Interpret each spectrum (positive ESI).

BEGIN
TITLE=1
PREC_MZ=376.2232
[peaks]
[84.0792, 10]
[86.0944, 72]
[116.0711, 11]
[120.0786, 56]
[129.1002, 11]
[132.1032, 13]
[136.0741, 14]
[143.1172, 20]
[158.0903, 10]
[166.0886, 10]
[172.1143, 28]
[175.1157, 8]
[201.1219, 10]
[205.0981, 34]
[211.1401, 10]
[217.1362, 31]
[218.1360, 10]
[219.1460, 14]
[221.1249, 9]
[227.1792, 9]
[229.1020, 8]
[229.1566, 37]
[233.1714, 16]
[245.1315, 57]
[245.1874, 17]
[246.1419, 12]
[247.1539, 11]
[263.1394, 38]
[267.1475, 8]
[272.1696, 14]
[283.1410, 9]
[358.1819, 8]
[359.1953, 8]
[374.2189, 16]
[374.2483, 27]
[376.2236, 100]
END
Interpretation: Mass differences fit NH3 to 359.1953. Low-mass fragments fit 143.1172 C7H15N2O+. Formula: undetermined. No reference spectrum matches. Elutes at 3.1 min.

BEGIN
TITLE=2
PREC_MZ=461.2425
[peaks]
[84.0417, 3]
[86.0934, 22]
[102.0526, 4]
[104.0509, 5]
[110.0682, 8]
[120.0786, 18]
[121.0836, 5]
[129.1004, 6] = C6H13N2O+
[136.0740, 7] = C8H10NO+
[157.0961, 14] = C7H13N2O2+
[175.1210, 3]
[183.1469, 4]
[197.1260, 4]
[205.0992, 15]
[213.0905, 6] = C14H13O2+
[217.0936, 5]
[225.1000, 4]
[228.1325, 3]
[229.1086, 5]
[229.1540, 100] = C11H21N2O3+
[230.1560, 11]
[231.1176, 5] = C15H19S+
[233.0984, 6] = C14H17OS+
[233.1509, 3]
[263.1378, 8] = C14H19N2O3+
[272.1714, 4]
[342.2090, 3]
[346.1932, 5] = C19H28N3OS+
[348.1908, 3]
[358.1832, 5]
[385.1770, 3]
[458.2361, 5]
[458.9041, 4]
[459.1981, 4]
[459.2645, 11]
[461.2433, 48] = C20H37N4O6S+ (precursor)
END
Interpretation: Ion C20H37N4O6S+, likely [M+H]+ of C20H36N4O6S; structure open. Class: Carboxylic acids and derivatives. Estimated probability 0.89. Elutes at 3.0 min.
Chance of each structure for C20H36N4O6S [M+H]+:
CCC(C)C(NC(=O)C1CCCN1C(=O)C(CCSC)NC(=O)C(N)C(C)O)C(=O)O (in silico): 0.08
CSCCC(NC(=O)C(N)C(C)O)C(=O)N1CCCC1C(=O)NC(CC(C)C)C(=O)O (in silico): 0.03
not listed: 0.89

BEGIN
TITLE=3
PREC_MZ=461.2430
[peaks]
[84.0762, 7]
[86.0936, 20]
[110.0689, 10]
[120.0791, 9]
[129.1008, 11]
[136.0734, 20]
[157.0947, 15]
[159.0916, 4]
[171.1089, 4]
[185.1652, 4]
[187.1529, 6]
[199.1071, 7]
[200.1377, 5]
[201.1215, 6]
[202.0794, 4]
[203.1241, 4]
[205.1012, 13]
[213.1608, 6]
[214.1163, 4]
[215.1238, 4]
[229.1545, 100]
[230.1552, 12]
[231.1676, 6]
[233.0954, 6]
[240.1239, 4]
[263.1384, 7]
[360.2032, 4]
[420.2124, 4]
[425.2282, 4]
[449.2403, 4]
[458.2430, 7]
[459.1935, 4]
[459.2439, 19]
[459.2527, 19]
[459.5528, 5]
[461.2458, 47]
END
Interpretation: Composition C20H37N4O6S+; not identified further. This scan alone may not settle the call. Elutes at 3.1 min.

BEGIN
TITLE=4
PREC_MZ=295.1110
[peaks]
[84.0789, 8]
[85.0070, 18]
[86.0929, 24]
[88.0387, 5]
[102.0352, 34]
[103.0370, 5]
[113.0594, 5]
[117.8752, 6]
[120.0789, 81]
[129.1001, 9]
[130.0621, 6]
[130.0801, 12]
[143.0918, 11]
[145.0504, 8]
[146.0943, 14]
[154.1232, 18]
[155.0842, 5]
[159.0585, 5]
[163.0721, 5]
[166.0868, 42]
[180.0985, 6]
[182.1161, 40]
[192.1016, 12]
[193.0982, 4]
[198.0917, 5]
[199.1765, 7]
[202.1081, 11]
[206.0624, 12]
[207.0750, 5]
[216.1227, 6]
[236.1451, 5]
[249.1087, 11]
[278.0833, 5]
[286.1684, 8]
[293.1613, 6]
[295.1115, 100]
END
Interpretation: Low-mass fragments fit 155.0842 C12H11+, 143.0918 C5H11N4O+, 113.0594 C6H9O2+, 88.0387 C3H6NO2+. Formula: undetermined. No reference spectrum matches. Elutes at 3.0 min.

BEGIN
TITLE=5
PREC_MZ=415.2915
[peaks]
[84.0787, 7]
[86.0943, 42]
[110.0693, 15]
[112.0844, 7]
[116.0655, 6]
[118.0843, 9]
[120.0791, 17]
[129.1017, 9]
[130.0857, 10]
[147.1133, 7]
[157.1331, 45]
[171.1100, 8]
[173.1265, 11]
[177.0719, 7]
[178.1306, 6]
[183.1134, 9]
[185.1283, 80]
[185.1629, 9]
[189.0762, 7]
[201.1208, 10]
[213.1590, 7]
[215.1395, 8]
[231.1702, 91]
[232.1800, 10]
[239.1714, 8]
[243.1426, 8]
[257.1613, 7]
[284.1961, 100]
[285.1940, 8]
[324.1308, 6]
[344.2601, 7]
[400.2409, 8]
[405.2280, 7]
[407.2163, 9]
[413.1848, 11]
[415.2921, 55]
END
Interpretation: Low-mass fragments fit 157.1331 C8H17N2O+, 130.0857 C6H12NO2+, 129.1017 C6H13N2O+. Formula: undetermined. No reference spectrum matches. Elutes at 3.2 min.

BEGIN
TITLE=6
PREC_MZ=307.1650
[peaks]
[86.0909, 31]
[100.8808, 7]
[114.0690, 8]
[120.0790, 19] = C8H10N+
[124.0747, 23] = C7H10NO+
[129.1023, 15] = C6H13N2O+
[130.0477, 13]
[130.0638, 7] = C9H8N+
[132.0964, 8]
[136.0736, 23]
[138.0895, 73] = C8H12NO+
[139.0466, 10]
[139.0911, 7]
[147.1068, 7]
[151.0195, 7]
[152.0692, 9] = C8H10NO2+
[164.0693, 100] = C9H10NO2+
[165.0743, 11]
[166.1143, 12]
[167.1170, 7] = C9H15N2O+
[170.0791, 17] = C8H12NO3+
[172.0284, 7]
[175.1171, 10]
[178.1356, 7]
[182.0806, 38] = C9H12NO3+
[183.1125, 8] = C9H15N2O2+
[187.0810, 10]
[194.0910, 7]
[236.0892, 8] = C12H14NO4+ (C4H9N lost)
[246.2112, 7]
[247.0905, 8]
[252.1714, 7]
[275.1657, 7]
[287.1404, 9]
[289.1582, 25]
[307.1659, 34] = C16H23N2O4+ (precursor)
END
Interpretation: Ion C16H23N2O4+, likely [M+H]+ of C16H22N2O4; structure open. Estimated probability 0.86. Elutes at 3.1 min.

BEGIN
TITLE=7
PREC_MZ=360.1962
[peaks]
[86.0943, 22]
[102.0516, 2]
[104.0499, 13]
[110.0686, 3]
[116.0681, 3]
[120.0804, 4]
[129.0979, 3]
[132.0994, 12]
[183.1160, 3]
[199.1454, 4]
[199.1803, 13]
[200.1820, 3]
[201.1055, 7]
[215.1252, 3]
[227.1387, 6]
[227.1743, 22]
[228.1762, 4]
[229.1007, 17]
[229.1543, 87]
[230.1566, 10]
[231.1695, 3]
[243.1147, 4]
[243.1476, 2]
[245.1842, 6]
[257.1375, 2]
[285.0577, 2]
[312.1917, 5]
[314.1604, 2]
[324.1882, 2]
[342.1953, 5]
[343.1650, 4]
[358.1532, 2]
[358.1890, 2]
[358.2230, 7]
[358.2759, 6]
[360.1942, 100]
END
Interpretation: Tentative composition C16H30N3O4S+. This scan alone may not settle the call. Elutes at 3.0 min.

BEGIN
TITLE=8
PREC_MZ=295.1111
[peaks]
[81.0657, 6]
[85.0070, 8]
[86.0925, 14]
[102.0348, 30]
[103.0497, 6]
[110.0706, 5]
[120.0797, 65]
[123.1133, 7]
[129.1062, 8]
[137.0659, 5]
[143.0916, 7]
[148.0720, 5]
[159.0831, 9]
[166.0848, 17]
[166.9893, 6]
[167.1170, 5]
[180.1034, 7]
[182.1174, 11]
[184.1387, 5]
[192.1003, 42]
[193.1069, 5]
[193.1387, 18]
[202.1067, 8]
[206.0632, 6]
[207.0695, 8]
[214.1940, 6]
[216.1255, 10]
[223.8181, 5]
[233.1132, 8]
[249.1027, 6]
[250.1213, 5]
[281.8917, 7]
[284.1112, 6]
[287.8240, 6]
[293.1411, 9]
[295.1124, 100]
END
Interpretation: Low-mass fragments fit 167.1170 C9H15N2O+, 143.0916 C5H11N4O+, 120.0797 C8H10N+, 110.0706 C5H8N3+, 103.0497 C3H7N2O2+. Commonly read as 120.0797 (phenylalanine immonium), though other structures fit. Formula: undetermined. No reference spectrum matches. Elutes at 3.0 min.

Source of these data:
Sample origin: Mus musculus
MS platform: maXis
Study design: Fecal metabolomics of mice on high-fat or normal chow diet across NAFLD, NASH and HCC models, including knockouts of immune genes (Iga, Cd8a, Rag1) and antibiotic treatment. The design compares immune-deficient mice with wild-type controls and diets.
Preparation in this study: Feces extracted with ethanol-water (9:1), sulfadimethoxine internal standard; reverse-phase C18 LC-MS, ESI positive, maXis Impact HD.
Time: 11 months
Extract: ethanol-water (9:1)
Genotype: Iga knockout
Health: NASH, HCC, no IgA
Material: feces
Method: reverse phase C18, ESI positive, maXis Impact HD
Treatment: high-fat diet
Antibiotics: none
Strain: C57Bl/6
Study: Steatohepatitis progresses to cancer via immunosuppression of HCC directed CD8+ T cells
